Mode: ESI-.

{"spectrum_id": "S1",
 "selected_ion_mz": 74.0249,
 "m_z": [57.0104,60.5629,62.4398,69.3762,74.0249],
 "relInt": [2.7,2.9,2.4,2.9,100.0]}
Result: Ion formula C2H4NO2-; adduct and structure open. Possibly formed in the source. Retention 7.6 min. CE 40.

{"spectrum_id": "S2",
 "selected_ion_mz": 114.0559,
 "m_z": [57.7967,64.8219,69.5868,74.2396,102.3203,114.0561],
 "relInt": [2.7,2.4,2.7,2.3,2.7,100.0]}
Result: Ion formula C5H8NO2-; adduct and structure open. A better scan would help confirm this. Retention 7.6 min. CE 40.

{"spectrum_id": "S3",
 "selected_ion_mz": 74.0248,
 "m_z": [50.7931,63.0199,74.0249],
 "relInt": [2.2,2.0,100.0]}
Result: Ion formula C2H4NO2-; adduct and structure open. Possibly formed in the source. Retention 7.8 min. CE 40.

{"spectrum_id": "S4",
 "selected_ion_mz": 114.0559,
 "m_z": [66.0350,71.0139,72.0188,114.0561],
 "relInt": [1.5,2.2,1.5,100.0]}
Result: Likely formula C5H9NO2 ([M-H]-, ion C5H8NO2-). Retention 7.8 min. CE 40.
Peak assignments: 66.0350: C4H4N- | 71.0139: C3H3O2- | 114.0561: C5H8NO2- precursor

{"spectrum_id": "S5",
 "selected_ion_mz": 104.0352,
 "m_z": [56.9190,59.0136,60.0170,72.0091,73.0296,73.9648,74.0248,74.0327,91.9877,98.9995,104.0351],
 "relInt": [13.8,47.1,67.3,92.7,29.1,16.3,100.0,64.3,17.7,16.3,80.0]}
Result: Precursor loses CH2O to 74.0248, CH4O to 72.0091, CH3NO to 59.0136. Fragments with one fitting formula: 74.0248 C2H4NO2-, 73.0296 C3H5O2-, 72.0091 C2H2NO2-, 59.0136 C2H3O2-. Formula: undetermined. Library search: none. The spectrum may be mixed. Retention 7.8 min. CE 40.

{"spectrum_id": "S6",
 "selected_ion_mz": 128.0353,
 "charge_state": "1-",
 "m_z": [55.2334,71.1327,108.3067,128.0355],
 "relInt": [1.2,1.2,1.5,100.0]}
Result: Tentative composition C5H6NO3-. A better scan would help confirm this. Retention 7.9 min. CE 40.

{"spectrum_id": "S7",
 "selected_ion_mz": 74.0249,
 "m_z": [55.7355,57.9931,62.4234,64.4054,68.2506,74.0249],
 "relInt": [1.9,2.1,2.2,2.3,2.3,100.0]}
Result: Ion formula C2H4NO2-; adduct and structure open. Possibly formed in the source. Retention 7.9 min. CE 40.

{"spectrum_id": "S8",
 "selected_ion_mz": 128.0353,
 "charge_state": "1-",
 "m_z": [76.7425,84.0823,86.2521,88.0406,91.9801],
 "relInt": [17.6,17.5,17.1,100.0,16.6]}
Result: Ion formula C5H6NO3-; adduct and structure open. Retention 8.0 min. CE 40.

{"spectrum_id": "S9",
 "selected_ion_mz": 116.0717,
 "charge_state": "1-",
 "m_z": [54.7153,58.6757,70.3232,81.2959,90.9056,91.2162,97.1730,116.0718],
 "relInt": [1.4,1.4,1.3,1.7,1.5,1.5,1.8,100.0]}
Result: Ion formula C5H10NO2-; adduct and structure open. A better scan would help confirm this. Retention 8.0 min. CE 40.

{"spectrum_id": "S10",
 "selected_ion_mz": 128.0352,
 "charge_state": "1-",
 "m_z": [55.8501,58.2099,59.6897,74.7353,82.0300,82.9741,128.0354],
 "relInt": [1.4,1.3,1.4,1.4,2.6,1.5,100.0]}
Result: Ion formula C5H6NO3-; adduct and structure open. A better scan would help confirm this. Retention 8.0 min. CE 40.

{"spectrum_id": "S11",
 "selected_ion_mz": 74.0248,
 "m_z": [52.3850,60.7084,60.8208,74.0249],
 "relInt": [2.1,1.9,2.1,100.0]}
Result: Tentative composition C2H4NO2-. Possibly formed in the source. Retention 8.1 min. CE 40.

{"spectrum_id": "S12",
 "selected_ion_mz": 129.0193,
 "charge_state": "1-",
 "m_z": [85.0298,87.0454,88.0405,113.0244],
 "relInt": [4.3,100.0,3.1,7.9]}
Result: Tentative composition C5H5O4-. Some main peaks are unassigned, so the spectrum may be mixed. Retention 8.2 min. CE 40.

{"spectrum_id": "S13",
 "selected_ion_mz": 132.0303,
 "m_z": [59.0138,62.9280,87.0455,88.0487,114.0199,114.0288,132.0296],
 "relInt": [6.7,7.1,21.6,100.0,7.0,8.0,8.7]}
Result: Tentative composition C4H6NO4-. A better scan would help confirm this. Some main peaks are unassigned, so the spectrum may be mixed. Retention 8.2 min. CE 40.

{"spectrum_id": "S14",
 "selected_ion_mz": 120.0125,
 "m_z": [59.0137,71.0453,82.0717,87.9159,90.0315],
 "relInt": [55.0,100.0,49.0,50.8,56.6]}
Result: Tentative composition C3H6NO2S-. A better scan would help confirm this. The spectrum may be mixed. Retention 8.2 min. CE 40.

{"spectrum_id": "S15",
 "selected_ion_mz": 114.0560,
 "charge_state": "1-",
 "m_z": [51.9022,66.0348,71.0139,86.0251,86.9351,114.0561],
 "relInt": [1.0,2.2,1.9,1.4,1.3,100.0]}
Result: Likely formula C5H9NO2 ([M-H]-, ion C5H8NO2-). Retention 8.3 min. CE 40.
Peak assignments: 66.0348: C4H4N- | 71.0139: C3H3O2- | 86.0251: C3H4NO2- | 114.0561: C5H8NO2- precursor

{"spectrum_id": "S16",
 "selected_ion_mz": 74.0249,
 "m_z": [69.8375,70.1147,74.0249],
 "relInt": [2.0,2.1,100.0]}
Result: Tentative composition C2H4NO2-. Possibly formed in the source. Retention 8.3 min. CE 40.

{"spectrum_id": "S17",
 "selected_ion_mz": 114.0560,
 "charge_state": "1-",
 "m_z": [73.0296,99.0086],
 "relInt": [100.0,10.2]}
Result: Ion formula C5H8NO2-; adduct and structure open. Retention 8.4 min. CE 40.
Peak assignments: 73.0296: C3H5O2-

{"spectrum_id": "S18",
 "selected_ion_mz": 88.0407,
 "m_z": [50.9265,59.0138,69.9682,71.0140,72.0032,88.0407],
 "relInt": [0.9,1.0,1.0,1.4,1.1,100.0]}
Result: Tentative composition C3H6NO2-. Retention 8.5 min. CE 40.

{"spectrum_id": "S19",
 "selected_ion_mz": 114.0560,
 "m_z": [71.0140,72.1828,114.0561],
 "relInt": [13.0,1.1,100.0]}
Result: Likely formula C5H9NO2 ([M-H]-, ion C5H8NO2-). A better scan would help confirm this. Retention 8.7 min. CE 40.
Peak assignments: 71.0140: C3H3O2- | 114.0561: C5H8NO2- precursor

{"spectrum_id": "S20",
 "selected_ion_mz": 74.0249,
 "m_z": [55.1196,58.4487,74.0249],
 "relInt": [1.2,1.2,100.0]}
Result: Tentative composition C2H4NO2-. Possibly formed in the source. Retention 8.7 min. CE 40.

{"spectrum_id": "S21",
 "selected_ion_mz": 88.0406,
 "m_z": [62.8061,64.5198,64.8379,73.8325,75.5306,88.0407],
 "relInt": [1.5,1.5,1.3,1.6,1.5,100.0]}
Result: Ion formula C3H6NO2-; adduct and structure open. Possibly formed in the source. Retention 8.9 min. CE 40.

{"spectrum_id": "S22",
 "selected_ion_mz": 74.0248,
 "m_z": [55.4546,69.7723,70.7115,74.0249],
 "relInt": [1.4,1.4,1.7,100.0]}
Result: Tentative composition C2H4NO2-. Possibly formed in the source. Retention 8.9 min. CE 40.

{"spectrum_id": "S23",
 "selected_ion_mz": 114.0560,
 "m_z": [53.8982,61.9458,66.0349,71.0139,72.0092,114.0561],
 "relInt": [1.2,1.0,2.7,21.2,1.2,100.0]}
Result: Likely formula C5H9NO2 ([M-H]-, ion C5H8NO2-). Retention 8.9 min. CE 40.
Peak assignments: 66.0349: C4H4N- | 71.0139: C3H3O2- | 72.0092: C2H2NO2- | 114.0561: C5H8NO2- precursor

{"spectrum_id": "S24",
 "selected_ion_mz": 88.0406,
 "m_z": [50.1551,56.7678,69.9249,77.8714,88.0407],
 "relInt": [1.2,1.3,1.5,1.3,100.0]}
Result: Tentative composition C3H6NO2-. A better scan would help confirm this. Retention 9.0 min. CE 40.

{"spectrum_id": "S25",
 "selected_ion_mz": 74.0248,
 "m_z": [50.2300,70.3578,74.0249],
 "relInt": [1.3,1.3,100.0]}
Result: Tentative composition C2H4NO2-. Possibly formed in the source. Retention 9.1 min. CE 40.

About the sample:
Organism: Mus musculus
Instrument: Thermo Q Exactive Orbitrap
Study design: Tests whether myeloid arginase-1 activity drives arginine depletion in the pancreatic tumor microenvironment. Orthotopic pancreatic tumors were grown in myeloid Arg1 knockout mice versus floxed controls, or in mice given the arginase inhibitor CB-1158 versus vehicle. Amino acids in tumor interstitial fluid were measured.
This injection: genotype: myeloid Arg1 knockout (LysM-Cre; Arg1fl/fl); material: tumor interstitial fluid (pancreatic ductal adenocarcinoma); chromatography: HILIC; XBridge Amide (100 x 4.6mm,3.5um)
Data set: HPLC-MS-MS analysis amino acid levels in PDAC IF samples upon arginase inhibition
